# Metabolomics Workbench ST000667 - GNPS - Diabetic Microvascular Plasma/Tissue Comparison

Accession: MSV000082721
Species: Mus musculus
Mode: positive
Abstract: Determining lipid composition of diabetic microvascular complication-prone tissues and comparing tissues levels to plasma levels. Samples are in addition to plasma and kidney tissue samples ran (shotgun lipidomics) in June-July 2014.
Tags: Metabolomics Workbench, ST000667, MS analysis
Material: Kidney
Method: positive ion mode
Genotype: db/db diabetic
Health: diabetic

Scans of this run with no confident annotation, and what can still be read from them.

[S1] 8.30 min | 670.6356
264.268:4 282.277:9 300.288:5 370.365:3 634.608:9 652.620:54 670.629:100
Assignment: Formula candidates: C41H84NO5+ (58% of fragment height). If C41H84NO5+: peaks explained: 652.620 C41H82NO4+, 300.288 C18H38NO2+, 264.268 C18H34N+.

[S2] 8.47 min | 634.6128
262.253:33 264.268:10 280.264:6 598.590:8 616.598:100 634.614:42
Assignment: Composition C41H80NO3+; not identified further.

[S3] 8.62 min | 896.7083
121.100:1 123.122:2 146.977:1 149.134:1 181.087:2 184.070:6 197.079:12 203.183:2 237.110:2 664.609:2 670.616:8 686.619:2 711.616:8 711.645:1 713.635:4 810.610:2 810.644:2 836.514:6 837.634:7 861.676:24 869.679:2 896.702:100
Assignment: Precursor loses H2O + NH3 to 861.676, C3H9N to 837.634.
